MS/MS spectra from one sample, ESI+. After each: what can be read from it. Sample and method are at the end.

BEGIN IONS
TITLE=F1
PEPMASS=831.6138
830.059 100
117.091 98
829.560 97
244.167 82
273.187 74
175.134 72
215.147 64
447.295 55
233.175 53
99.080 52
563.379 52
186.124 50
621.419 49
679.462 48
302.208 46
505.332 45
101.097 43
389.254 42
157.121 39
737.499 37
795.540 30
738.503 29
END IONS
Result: By mass alone: 101.097 C6H13O+. Formula: undetermined. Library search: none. Eluted at 540 s.

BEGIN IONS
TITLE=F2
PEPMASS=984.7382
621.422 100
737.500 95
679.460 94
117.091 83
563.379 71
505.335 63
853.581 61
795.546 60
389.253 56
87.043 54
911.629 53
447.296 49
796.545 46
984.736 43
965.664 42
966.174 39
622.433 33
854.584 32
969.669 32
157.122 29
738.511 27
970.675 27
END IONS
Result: By mass alone: 87.043 C4H7O2+. Formula: undetermined. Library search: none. Eluted at 605 s.

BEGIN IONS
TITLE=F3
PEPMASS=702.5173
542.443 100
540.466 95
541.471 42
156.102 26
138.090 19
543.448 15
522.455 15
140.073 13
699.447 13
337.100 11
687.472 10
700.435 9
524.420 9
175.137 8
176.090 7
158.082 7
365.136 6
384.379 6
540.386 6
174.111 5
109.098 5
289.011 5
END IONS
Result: Mass differences fit C6H10O5 to 540.466, C6H12O6 to 522.455. By mass alone: 158.082 C7H12NO3+, 156.102 C8H14NO2+. Formula: undetermined. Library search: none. Eluted at 472 s.

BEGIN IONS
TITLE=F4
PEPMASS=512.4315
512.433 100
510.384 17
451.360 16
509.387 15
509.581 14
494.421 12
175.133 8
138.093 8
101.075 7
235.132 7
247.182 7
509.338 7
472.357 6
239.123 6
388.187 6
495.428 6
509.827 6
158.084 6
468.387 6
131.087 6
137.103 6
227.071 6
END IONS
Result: Tentative composition C30H58NO5+. Eluted at 475 s.

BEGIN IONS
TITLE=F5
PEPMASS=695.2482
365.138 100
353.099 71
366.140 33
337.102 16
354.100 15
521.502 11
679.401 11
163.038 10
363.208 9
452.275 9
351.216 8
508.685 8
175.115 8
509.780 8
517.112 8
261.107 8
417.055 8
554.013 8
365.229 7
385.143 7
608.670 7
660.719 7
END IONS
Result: Tentative formulas, best first: C28H43N2O18+ 0.16. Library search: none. Eluted at 270 s.

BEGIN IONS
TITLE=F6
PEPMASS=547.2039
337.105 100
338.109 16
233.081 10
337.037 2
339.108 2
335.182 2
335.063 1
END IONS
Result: Tentative formulas, best first: C25H31N4O10+ 0.11. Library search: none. Eluted at 195 s.

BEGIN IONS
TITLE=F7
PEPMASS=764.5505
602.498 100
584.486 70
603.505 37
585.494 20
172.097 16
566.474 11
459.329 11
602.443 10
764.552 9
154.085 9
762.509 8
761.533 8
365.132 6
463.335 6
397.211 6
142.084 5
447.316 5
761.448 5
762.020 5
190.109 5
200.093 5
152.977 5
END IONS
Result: Tentative composition C38H79NNaO12+. This ion alone may not settle the call. (p = 0.86). Eluted at 480 s.
Fragment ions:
- 142.084 C5H13NNaO2+
- 172.097 C8H14NO3+
- 459.329 C23H48NaO7+
- 566.474 C32H65NNaO5+
- 584.486 C32H67NNaO6+
- 602.498 C34H68NO7+
- 764.552 C38H79NNaO12+ (precursor)

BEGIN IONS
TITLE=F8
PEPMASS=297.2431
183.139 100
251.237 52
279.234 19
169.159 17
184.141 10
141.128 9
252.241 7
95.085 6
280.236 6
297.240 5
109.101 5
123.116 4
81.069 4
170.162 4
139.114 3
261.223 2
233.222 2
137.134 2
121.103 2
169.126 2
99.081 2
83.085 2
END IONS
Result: Tentative composition C18H33O3+. A better scan would help confirm this. (p = 0.88). Eluted at 377 s.
Fragment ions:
- 95.085 C7H11+
- 109.101 C8H13+
- 141.128 C9H17O+
- 183.139 C11H19O2+
- 251.237 C17H31O+ loss of CH2O2
- 297.240 C18H33O3+ (precursor)

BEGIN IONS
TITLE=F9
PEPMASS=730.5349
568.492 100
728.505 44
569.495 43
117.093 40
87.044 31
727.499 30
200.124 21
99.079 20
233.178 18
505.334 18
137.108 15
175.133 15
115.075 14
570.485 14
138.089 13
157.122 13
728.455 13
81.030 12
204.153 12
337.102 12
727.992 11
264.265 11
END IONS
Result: By mass alone: 137.108 C8H13N2+, 115.075 C6H11O2+, 87.044 C4H7O2+. Formula: undetermined. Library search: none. Eluted at 510 s.

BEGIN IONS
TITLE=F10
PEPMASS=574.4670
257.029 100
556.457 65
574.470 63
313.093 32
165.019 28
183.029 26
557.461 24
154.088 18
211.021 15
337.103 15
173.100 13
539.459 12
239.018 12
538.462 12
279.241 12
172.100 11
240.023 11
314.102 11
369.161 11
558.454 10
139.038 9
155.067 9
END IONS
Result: Mass differences fit H2O to 556.457. Formula: undetermined. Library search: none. Eluted at 480 s.

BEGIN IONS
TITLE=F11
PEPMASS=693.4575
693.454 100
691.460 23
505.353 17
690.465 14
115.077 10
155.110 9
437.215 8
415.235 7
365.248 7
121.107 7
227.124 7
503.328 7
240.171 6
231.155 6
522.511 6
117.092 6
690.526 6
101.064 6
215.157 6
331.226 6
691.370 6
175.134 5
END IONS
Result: Tentative composition C37H66NaO10+. A better scan would help confirm this. Eluted at 488 s.

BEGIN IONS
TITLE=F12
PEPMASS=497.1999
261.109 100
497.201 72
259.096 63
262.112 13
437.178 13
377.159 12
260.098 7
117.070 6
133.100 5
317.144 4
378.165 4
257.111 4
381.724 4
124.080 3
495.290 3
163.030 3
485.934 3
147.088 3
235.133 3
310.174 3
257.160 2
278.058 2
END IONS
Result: Mass differences fit C2H4O2 to 437.178. By mass alone: 117.070 C9H9+. Formula: undetermined. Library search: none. Eluted at 247 s.

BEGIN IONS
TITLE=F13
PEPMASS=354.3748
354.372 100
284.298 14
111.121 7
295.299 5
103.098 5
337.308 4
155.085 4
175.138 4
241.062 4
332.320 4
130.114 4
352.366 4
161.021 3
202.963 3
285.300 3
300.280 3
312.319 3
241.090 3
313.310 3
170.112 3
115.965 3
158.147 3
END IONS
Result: Tentative composition C23H48NO+. A better scan would help confirm this. Eluted at 519 s.

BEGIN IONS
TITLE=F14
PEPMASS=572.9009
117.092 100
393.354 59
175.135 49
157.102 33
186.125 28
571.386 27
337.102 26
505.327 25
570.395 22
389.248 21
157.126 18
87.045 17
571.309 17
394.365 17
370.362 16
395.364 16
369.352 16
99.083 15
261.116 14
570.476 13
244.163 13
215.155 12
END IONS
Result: By mass alone: 157.102 C12H13+, 117.092 C6H13O2+, 87.045 C4H7O2+. Formula: undetermined. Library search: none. Eluted at 435 s.

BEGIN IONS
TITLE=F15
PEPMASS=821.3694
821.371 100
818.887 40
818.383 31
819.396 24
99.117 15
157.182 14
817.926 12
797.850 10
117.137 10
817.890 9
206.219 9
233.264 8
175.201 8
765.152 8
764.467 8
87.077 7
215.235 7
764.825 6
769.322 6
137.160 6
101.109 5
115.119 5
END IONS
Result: By mass alone: 99.117 C7H15+. Formula: undetermined. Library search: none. Eluted at 577 s.

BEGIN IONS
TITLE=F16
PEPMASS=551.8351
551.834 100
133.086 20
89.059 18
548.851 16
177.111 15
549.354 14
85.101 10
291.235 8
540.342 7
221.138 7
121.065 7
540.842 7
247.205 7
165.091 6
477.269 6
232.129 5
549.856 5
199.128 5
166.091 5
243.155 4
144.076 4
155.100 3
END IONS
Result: By mass alone: 144.076 C5H10N3O2+, 133.086 C6H13O3+, 121.065 C8H9O+, 89.059 C4H9O2+, 85.101 C6H13+. Often a marker: 133.086 (polyethylene glycol unit), 89.059 (polyethylene glycol unit); isomers are possible. Formula: undetermined. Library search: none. Eluted at 374 s.

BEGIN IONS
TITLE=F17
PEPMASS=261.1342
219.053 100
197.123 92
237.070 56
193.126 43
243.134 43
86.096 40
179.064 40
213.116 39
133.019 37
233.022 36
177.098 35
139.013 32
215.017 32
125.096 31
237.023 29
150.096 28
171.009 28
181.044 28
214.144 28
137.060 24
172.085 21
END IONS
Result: By mass alone: 86.096 C5H12N+. Often a marker: 86.096 (leucine or isoleucine immonium); isomers are possible. Formula: undetermined. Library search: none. Eluted at 36 s.

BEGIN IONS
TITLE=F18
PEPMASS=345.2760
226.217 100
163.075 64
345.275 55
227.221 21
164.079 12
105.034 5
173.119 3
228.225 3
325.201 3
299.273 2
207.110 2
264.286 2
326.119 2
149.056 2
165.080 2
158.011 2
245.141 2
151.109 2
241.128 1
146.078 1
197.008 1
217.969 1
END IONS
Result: Likely CCCCCCCCCCCC(=O)NCCN(CCO)CC(=O)O or a close isomer (C18H36N2O4, [M+H]+). (p = 0.75). Eluted at 265 s.
Possible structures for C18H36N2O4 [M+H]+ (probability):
- CCCCCCCCCCCC(=O)NCCN(CCO)CC(=O)O: 75%
- none of these: 25%
Fragment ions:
- 105.034 C7H5O+
- 163.075 C10H11O2+
- 226.217 C14H28NO+
- 345.275 C18H37N2O4+ (precursor)

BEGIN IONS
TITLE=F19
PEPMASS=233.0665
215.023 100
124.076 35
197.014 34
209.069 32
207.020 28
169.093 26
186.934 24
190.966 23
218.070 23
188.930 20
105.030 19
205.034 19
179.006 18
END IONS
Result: Mass differences fit C2H4 to 205.034. Formula: undetermined. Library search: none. Eluted at 70 s.

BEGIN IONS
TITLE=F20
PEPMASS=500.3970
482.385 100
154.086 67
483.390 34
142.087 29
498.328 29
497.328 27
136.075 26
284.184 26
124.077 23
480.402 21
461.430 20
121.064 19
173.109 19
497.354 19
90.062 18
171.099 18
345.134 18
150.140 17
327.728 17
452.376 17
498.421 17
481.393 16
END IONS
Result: Mass differences fit H2O to 482.385. By mass alone: 142.087 C7H12NO2+. Formula: undetermined. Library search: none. Eluted at 425 s.

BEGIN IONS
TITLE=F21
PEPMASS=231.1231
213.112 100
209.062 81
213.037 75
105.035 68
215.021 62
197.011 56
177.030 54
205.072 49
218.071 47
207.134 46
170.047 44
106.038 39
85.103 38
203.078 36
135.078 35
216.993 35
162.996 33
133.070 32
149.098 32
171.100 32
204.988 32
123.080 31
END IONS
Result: Ion formula C11H19O5+; adduct and structure open. A better scan would help confirm this. Some main peaks are unassigned, so the spectrum may be mixed. Eluted at 148 s.

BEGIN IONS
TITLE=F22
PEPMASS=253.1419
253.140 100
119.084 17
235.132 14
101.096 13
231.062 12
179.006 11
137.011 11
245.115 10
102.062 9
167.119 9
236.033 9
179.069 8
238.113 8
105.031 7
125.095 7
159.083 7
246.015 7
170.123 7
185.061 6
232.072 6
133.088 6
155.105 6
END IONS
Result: Tentative composition C12H22NaO4+. This ion alone may not settle the call. Eluted at 175 s.

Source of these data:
Source: Homo sapiens
Mass spectrometer: maXis
Run details: material: feces
Study: Danone fermentation study
Tags: fecal, fermentation, fermented foods
